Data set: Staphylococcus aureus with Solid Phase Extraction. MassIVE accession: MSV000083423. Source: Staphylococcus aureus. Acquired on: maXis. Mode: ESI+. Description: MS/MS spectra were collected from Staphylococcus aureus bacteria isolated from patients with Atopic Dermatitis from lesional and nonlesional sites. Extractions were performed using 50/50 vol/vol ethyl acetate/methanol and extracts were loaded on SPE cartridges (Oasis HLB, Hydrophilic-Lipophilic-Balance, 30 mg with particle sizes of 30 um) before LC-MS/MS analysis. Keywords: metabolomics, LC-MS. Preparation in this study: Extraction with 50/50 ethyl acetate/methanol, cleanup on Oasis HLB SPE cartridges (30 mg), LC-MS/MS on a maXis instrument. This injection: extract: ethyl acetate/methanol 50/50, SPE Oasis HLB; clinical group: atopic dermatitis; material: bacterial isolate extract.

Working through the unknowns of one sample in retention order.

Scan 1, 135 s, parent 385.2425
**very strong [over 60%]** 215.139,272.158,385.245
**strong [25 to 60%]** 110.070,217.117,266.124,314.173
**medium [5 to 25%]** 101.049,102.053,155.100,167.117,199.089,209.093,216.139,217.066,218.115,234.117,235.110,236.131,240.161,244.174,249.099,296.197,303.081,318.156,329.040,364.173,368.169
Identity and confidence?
C18H33N4O5+; most likely C18H32N4O5 as [M+H]+. No structure assigned. A better scan would help confirm this.
Ranked candidates for C18H32N4O5 [M+H]+: CCC(C)C(N)C(=O)NCC(=O)N1CCCC1C(=O)NC(C(=O)O)C(C)C (in silico) (6%) | CC(C)CC(N)C(=O)NCC(=O)N1CCCC1C(=O)NC(C(=O)O)C(C)C (in silico) (6%) | none of these (88%)
Assigned peaks: 110.070 C5H8N3+ | 167.117 C9H15N2O+ | 215.139 C10H19N2O3+ | 217.117 C9H17N2O4+ | 272.158 C12H22N3O4+ | 296.197 C15H26N3O3+ | 385.245 C18H33N4O5+ (precursor)

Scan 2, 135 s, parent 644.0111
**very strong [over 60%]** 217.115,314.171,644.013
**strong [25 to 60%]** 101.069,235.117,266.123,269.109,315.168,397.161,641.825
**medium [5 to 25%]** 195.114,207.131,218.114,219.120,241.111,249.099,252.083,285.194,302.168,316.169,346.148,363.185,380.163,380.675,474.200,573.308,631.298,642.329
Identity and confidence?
By mass alone: 101.069 C4H9N2O+.

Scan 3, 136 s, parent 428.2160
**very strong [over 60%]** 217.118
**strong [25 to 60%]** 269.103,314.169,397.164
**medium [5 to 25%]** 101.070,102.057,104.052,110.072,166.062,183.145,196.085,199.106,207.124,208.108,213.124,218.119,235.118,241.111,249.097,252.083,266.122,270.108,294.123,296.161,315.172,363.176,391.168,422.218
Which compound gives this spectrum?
By mass alone: 101.070 C4H9N2O+. Formula candidates: C23H30N3O5+ (score 0.25, explains 92%).

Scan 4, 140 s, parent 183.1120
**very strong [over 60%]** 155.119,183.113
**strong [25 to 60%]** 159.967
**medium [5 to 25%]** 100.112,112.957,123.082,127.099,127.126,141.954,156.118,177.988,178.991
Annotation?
Tentative composition C9H15N2O2+.
Ranked candidates for C9H14N2O2 [M+H]+: Cyclo(dehydroala-Leu), C=C1NC(=O)C(CC(C)C)NC1=O (16%) | none of these (84%)
Assigned peaks: 100.112 C6H14N+ | 123.082 C8H11O+ | 155.119 C8H15N2O+ | 183.113 C9H15N2O2+ (precursor)

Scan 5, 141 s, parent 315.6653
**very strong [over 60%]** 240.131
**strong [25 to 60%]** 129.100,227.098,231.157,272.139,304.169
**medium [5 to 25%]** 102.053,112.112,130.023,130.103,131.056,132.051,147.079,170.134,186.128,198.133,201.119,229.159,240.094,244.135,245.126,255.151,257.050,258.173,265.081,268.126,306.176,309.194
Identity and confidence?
By mass alone: 112.112 C7H14N+, 102.053 C4H8NO2+.

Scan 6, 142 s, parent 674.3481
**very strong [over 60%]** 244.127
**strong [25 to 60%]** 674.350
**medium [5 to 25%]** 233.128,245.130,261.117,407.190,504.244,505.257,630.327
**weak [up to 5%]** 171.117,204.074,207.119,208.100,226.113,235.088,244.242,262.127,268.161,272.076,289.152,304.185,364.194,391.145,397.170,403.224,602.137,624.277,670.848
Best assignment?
Tentative composition C32H48N7O9+.
Ranked candidates for C32H47N7O9 [M+H]+: CC(N)C(=O)NC(C(=O)N1CCCC1C(=O)NC(Cc1ccc(O)cc1)C(=O)N1CCCC1C(=O)NC(CCC(N)=O)C(=O)O)C(C)C (10%) | none of these (90%)
Assigned peaks: 233.128 C13H17N2O2+ | 261.117 C9H17N4O5+ | 630.327 C30H44N7O8+ | 674.350 C32H48N7O9+ (precursor)

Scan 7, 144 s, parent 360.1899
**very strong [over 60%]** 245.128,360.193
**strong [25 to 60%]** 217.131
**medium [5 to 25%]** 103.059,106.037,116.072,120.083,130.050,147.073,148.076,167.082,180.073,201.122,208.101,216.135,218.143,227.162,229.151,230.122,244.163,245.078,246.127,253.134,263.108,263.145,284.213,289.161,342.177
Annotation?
[M+H]+ of C19H25N3O4; a weak lead is Pro-Phe-Pro, O=C(NC(Cc1ccccc1)C(=O)N1CCCC1C(=O)O)C1CCCN1 or something close to it. Likely class: Polypeptides. A better scan would help confirm this.
Ranked candidates for C19H25N3O4 [M+H]+: Pro-Phe-Pro, O=C(NC(Cc1ccccc1)C(=O)N1CCCC1C(=O)O)C1CCCN1 (65%) | Phe-Pro-Pro, NC(Cc1ccccc1)C(=O)N1CCCC1C(=O)N1CCCC1C(=O)O (7%) | none of these (28%)
Assigned peaks: 130.050 C5H8NO3+ | 148.076 C9H10NO+ | 167.082 C8H11N2O2+ | 201.122 C9H17N2O3+ | 217.131 C13H17N2O+ | 227.162 C13H23O3+ | 229.151 C11H21N2O3+ | 244.163 C11H22N3O3+ | 245.078 C14H13O4+ | 245.128 C14H17N2O2+ | 246.127 C18H16N+ | 253.134 C16H17N2O+ | 263.108 C18H15O2+ | 342.177 C19H24N3O3+ | 360.193 C19H26N3O4+ (precursor)

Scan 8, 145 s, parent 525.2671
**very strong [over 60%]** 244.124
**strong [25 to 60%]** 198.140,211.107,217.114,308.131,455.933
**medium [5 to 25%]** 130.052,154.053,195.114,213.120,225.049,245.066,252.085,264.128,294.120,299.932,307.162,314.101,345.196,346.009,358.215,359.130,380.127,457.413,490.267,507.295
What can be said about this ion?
C23H37N6O8+; most likely C23H36N6O8 as [M+H]+. No structure assigned. Likely class: Polypeptides. A better scan would help confirm this.
Assigned peaks: 211.107 C10H15N2O3+ | 244.124 C5H18N5O6+ | 264.128 C8H18N5O5+ | 345.196 C11H29N4O8+ | 358.215 C13H32N3O8+ | 359.130 C12H19N6O7+

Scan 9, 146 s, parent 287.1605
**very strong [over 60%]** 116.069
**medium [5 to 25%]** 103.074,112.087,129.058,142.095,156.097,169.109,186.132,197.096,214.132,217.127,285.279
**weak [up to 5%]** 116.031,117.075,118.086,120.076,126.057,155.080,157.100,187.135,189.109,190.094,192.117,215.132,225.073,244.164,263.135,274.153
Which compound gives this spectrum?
C13H23N2O5+; most likely C13H22N2O5 as [M+H]+. No structure assigned. A better scan would help confirm this.
Assigned peaks: 103.074 C5H11O2+ | 116.069 C5H10NO2+ | 118.086 C5H12NO2+ | 155.080 C7H11N2O2+ | 157.100 C12H13+

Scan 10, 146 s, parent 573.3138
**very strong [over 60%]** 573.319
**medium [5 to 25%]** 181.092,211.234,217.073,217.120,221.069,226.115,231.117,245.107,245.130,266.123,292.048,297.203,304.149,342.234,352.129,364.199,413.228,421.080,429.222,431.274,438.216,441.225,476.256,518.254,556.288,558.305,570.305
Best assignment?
Neutral losses: NH3 to 556.288. Formula candidates: C31H45N2O8+ (score 0.20, explains 90%).

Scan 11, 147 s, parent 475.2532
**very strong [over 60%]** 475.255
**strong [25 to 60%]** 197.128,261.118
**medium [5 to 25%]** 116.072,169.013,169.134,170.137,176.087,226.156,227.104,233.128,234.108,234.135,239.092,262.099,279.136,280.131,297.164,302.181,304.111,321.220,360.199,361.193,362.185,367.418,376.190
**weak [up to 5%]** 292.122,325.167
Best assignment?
C24H35N4O6+; most likely C24H34N4O6 as [M+H]+. No structure assigned. A better scan would help confirm this.
Ranked candidates for C24H34N4O6 [M+H]+: CC(C)C(N)C(=O)N1CCCC1C(=O)NC(Cc1ccc(O)cc1)C(=O)N1CCCC1C(=O)O (in silico) (15%) | none of these (85%)
Assigned peaks: 116.072 C5H10NO2+ | 169.013 C7H5O5+ | 169.134 C9H17N2O+ | 197.128 C10H17N2O2+ | 233.128 C13H17N2O2+ | 234.108 C8H16N3O5+ | 234.135 C10H20NO5+ | 261.118 C9H17N4O5+ | 279.136 C19H19O2+ | 361.193 C23H25N2O2+ | 362.185 C22H24N3O2+ | 475.255 C24H35N4O6+ (precursor)

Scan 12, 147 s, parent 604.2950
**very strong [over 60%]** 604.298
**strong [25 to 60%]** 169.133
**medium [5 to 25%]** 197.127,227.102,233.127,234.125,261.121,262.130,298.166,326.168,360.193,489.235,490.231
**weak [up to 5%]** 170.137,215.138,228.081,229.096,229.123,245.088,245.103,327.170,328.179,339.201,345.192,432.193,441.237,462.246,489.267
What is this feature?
C29H42N5O9+; most likely C29H41N5O9 as [M+H]+. No structure assigned.
Ranked candidates for C29H41N5O9 [M+H]+: beta-casochemotide-1, CC(C)C(NC(=O)C1CCCN1C(=O)C(N)Cc1ccc(O)cc1)C(=O)NC(CCC(=O)O)C(=O)N1CCCC1C(=O)O (38%) | none of these (62%)
Assigned peaks: 169.133 C9H17N2O+ | 197.127 C10H17N2O2+ | 215.138 C10H19N2O3+ | 227.102 C10H15N2O4+ | 229.096 C13H13N2O2+ | 229.123 C15H17O2+ | 233.127 C13H17N2O2+ | 261.121 C14H17N2O3+ | 432.193 C18H30N3O9+ | 489.235 C24H33N4O7+ | 489.267 C25H37N4O6+ | 604.298 C29H42N5O9+ (precursor)

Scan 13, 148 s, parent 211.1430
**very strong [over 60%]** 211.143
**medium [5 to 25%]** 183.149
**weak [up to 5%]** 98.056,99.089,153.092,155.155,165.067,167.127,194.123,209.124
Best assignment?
C11H19N2O2+; most likely C11H18N2O2 as [M+H]+. No structure assigned. Likely class: Carboxylic acids and derivatives.
Ranked candidates for C11H18N2O2 [M+H]+: Cyclo(proline-leucine), CC(C)CC1NC(=O)C2CCCN2C1=O (34%) | none of these (66%)
Assigned peaks: 153.092 C9H13O2+ | 155.155 C9H19N2+ | 183.149 C10H19N2O+ | 211.143 C11H19N2O2+ (precursor)

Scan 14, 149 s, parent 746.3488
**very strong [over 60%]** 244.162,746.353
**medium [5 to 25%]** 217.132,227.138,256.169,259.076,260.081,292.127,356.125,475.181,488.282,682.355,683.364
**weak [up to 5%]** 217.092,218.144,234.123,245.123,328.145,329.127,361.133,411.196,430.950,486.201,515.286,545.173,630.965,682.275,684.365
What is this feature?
C35H52N7O9S+; most likely C35H51N7O9S as [M+H]+. No structure assigned. A better scan would help confirm this.
Ranked candidates for C35H51N7O9S [M+H]+: CS(=O)CCC(NC(=O)C1CCC(=O)N1)C(=O)N1CCCC1C(=O)NC(Cc1ccccc1)C(=O)N1CCCC1C(=O)NC(CCCCN)C(=O)O (in silico) (18%) | none of these (82%)
Assigned peaks: 217.092 C7H13N4O4+ | 217.132 C13H17N2O+ | 227.138 C11H19N2O3+ | 234.123 C12H16N3O2+ | 244.162 C11H22N3O3+ | 245.123 C9H17N4O4+ | 256.169 C17H22NO+ | 545.173 C25H29N4O8S+ | 746.353 C35H52N7O9S+ (precursor)

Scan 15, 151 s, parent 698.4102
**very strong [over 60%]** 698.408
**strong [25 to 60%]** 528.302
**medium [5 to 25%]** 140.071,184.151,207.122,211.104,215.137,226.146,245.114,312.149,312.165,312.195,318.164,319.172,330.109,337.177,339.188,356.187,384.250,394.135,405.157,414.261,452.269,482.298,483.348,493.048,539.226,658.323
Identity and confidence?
C32H56N7O10+; most likely C32H55N7O10 as [M+H]+. No structure assigned. A better scan would help confirm this.
Assigned peaks: 140.071 C7H10NO2+ | 211.104 C5H15N4O5+ | 394.135 C16H20N5O7+ | 698.408 C32H56N7O10+ (precursor)

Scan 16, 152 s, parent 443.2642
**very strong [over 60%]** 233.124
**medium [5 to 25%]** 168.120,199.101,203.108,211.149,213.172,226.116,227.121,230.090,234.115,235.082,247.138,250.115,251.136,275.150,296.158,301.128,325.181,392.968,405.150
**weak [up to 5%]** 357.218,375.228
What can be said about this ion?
Ion formula C22H36N4NaO4+; adduct and structure open. A better scan would help confirm this.
Assigned peaks: 203.108 C13H15O2+ | 211.149 C16H19+ | 301.128 C13H18N4NaO3+

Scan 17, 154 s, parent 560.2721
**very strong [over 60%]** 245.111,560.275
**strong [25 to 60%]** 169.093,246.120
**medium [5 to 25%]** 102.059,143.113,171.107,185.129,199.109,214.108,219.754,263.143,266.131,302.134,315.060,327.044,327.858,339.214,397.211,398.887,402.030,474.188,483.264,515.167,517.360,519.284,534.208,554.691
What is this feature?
[M+H]+ of C27H37N5O8; probably CC(N)C(=O)N1CCCC1C(=O)NC(Cc1ccccc1)C(=O)N1CCCC1C(=O)NC(CCC(=O)O)C(=O)O or a near isomer. A better scan would help confirm this.
Ranked candidates for C27H37N5O8 [M+H]+: CC(N)C(=O)N1CCCC1C(=O)NC(Cc1ccccc1)C(=O)N1CCCC1C(=O)NC(CCC(=O)O)C(=O)O (71%) | none of these (29%)
Assigned peaks: 185.129 C9H17N2O2+ | 245.111 C10H17N2O5+ | 246.120 C8H16N5O4+ | 263.143 C19H19O+ | 266.131 C9H20N3O6+ | 302.134 C12H20N3O6+ | 315.060 C15H11N2O6+ | 474.188 C23H28N3O8+ | 560.275 C27H38N5O8+ (precursor)

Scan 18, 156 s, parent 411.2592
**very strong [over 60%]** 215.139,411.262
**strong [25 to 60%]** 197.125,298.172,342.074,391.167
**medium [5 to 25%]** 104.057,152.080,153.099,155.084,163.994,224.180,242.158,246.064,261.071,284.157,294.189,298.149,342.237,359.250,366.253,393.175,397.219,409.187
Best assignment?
C20H35N4O5+; most likely C20H34N4O5 as [M+H]+. No structure assigned. A better scan would help confirm this.
Assigned peaks: 152.080 C7H10N3O+ | 155.084 C12H11+ | 197.125 C5H17N4O4+ | 215.139 C10H19N2O3+ | 284.157 C13H22N3O4+ | 298.172 C14H24N3O4+ | 342.237 C17H32N3O4+ | 411.262 C20H35N4O5+ (precursor)

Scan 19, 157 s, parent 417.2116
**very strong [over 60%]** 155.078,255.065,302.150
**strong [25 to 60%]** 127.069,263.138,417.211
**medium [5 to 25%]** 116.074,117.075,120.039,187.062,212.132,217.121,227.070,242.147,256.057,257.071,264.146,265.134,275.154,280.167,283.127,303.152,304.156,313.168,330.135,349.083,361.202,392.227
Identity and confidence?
C21H29N4O5+; most likely C21H28N4O5 as [M+H]+. No structure assigned. Likely class: Polypeptides. A better scan would help confirm this.
Ranked candidates for C21H28N4O5 [M+H]+: NCC(=O)N1CCCC1C(=O)NC(Cc1ccccc1)C(=O)N1CCCC1C(=O)O (in silico) (14%) | none of these (86%)
Assigned peaks: 217.121 C14H17O2+ | 227.070 C14H11O3+ | 242.147 C11H20N3O3+ | 255.065 C15H11O4+ | 256.057 C14H10NO4+ | 263.138 C14H19N2O3+ | 265.134 C17H17N2O+ | 275.154 C19H19N2+ | 283.127 C13H19N2O5+ | 302.150 C16H20N3O3+ | 313.168 C17H21N4O2+ | 417.211 C21H29N4O5+ (precursor)
